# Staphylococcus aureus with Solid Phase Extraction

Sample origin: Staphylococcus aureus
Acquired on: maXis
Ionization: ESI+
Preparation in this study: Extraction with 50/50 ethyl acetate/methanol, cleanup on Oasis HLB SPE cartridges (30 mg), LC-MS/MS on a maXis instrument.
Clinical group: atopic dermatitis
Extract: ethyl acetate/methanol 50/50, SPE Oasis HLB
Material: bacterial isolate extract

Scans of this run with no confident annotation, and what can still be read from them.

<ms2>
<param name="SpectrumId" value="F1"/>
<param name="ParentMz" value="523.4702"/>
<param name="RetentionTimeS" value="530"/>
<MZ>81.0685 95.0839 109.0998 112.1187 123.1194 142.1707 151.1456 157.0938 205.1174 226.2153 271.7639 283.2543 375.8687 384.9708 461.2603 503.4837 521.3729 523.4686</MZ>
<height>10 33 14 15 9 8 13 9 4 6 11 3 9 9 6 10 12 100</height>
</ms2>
Ion formula probably C33H63O4+. Another ion of the same compound would help confirm this.

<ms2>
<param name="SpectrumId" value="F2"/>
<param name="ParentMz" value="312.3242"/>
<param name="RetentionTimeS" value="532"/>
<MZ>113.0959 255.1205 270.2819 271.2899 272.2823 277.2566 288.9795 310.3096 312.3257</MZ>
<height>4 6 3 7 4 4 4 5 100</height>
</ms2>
Ion formula probably C20H42NO+. A better scan would help confirm this.

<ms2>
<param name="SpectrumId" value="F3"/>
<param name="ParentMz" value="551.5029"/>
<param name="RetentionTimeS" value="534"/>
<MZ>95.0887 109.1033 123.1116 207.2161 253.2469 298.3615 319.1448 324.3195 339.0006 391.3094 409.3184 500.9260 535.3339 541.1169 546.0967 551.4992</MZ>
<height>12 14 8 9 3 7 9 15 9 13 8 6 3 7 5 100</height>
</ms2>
Ion formula probably C35H67O4+. A better scan would help confirm this.

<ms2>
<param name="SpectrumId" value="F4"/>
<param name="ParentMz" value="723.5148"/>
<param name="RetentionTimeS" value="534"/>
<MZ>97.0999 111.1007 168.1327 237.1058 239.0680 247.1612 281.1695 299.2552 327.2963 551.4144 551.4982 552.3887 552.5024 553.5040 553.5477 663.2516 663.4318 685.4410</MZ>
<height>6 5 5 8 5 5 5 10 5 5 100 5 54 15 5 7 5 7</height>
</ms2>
Likely formula C38H75O10P ([M+H]+, ion C38H76O10P+). Class: Glycerophospholipids.

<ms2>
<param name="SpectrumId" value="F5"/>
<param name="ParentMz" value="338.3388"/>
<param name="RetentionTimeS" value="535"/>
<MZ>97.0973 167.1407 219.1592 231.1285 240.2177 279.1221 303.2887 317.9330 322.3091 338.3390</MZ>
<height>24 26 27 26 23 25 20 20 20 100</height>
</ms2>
Ion formula probably C22H44NO+. A better scan would help confirm this.

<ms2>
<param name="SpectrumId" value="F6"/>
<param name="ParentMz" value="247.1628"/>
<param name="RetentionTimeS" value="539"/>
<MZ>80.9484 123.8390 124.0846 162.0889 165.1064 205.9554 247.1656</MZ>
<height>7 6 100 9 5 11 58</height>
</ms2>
Ion formula probably C12H19N6+. A better scan would help confirm this. Much of the strong signal is not assigned to this ion.

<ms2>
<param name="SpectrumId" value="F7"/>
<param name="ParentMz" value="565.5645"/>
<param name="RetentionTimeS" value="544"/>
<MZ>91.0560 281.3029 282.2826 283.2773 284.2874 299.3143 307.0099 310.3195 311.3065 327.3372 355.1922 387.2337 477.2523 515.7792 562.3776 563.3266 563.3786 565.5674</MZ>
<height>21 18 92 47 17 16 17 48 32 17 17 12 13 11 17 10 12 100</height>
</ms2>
Composition C36H73N2O2+; not identified further. A better scan would help confirm this. Much of the strong signal is not assigned to this ion.

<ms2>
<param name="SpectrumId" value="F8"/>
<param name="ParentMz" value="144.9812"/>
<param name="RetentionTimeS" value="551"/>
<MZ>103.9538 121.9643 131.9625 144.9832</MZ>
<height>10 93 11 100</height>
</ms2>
Likely inorganic or metal-containing ion.

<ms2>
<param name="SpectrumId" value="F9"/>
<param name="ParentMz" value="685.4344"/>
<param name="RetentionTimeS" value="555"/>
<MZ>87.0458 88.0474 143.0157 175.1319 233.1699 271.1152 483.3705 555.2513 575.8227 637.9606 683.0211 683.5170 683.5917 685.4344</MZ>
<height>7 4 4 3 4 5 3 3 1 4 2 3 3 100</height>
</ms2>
Composition C42H63NaO4P+; not identified further. Another ion of the same compound would help confirm this.

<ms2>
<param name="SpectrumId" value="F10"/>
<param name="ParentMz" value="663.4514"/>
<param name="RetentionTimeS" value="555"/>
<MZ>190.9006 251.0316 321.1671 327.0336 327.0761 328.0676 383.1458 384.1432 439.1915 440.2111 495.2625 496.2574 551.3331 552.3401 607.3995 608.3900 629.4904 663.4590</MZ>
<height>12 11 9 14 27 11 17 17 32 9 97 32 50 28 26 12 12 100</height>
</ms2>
Likely formula C42H63O4P ([M+H]+, ion C42H64O4P+).

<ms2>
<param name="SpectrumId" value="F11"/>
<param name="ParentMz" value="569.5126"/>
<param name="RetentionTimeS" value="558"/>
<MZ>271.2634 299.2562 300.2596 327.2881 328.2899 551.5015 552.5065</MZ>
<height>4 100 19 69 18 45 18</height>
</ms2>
Mass differences fit H2O to 551.5015. Ion formula probably C35H69O5+.

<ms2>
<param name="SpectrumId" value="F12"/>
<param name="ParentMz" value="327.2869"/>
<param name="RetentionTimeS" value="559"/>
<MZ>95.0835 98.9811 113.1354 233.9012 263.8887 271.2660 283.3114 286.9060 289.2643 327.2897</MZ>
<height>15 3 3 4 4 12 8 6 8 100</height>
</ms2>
Ion formula probably C20H39O3+. May be an in-source fragment.

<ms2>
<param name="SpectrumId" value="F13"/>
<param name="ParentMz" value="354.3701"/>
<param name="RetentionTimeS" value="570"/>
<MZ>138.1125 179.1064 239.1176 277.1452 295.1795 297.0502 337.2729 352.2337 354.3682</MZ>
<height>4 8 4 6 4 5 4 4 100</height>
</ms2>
Ion formula probably C23H48NO+. A better scan would help confirm this.

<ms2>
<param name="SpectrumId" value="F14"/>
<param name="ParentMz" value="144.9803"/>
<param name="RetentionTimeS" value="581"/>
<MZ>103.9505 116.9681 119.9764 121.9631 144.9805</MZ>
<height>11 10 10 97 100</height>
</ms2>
Ion formula probably C2H7ClO3P+. A better scan would help confirm this. Much of the strong signal is not assigned to this ion.

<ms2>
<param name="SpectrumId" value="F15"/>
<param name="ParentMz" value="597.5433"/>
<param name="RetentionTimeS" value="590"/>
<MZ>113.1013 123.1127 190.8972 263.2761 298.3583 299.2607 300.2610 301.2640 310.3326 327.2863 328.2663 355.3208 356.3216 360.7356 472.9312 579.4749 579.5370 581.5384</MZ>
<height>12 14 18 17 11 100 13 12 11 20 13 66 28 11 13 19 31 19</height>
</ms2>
Mass differences fit H2O to 579.5370. Composition C37H73O5+; not identified further. Much of the strong signal is not assigned to this ion.

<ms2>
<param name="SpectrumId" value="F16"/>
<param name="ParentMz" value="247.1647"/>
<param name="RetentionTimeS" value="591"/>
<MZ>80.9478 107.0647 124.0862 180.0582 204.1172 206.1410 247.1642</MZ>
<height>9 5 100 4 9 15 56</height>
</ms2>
Ion formula probably C12H19N6+. A better scan would help confirm this.

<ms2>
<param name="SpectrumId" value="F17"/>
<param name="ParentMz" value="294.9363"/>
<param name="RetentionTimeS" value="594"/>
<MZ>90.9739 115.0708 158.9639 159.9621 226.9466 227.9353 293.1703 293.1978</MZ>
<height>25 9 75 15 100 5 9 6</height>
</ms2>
Probably not a sample metabolite as such: salt cluster ion, C4H4O8Na5+. A better scan would help confirm this.

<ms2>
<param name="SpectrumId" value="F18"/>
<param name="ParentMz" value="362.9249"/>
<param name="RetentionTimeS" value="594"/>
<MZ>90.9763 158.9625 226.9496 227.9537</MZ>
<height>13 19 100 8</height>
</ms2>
Likely inorganic or metal-containing ion.

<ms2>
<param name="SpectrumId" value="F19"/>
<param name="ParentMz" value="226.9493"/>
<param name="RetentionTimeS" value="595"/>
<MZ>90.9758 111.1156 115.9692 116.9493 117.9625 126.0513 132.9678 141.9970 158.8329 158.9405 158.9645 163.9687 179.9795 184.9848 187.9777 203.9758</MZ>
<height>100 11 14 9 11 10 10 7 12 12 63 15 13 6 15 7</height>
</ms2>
Likely inorganic or metal-containing ion.

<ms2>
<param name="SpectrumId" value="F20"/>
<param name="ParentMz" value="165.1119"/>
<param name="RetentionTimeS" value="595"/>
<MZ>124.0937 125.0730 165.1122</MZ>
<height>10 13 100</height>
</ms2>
Ion formula probably C8H13N4+. A better scan would help confirm this.

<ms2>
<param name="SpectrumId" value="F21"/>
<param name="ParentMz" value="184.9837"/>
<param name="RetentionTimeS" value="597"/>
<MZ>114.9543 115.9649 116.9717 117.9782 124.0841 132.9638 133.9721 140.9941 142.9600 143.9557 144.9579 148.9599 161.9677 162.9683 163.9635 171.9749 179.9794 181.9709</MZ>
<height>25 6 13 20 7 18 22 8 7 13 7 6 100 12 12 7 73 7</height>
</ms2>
Likely inorganic or metal-containing ion.

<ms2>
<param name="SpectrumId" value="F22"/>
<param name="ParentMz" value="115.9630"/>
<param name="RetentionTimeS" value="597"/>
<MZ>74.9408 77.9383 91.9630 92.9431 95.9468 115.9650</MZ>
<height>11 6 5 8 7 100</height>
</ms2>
Likely inorganic or metal-containing ion. A better scan would help confirm this.

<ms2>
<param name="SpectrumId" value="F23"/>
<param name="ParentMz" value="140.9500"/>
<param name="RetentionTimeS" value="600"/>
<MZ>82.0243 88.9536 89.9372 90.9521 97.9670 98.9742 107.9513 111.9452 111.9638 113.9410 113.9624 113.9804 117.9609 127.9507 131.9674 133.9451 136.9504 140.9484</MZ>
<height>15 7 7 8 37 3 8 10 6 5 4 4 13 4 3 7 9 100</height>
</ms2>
Likely inorganic or metal-containing ion. A better scan would help confirm this.

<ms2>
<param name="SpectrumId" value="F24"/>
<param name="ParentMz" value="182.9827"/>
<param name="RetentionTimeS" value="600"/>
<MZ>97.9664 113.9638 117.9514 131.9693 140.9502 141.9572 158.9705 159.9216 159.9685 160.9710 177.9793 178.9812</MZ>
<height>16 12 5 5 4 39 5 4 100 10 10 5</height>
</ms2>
Likely inorganic or metal-containing ion.
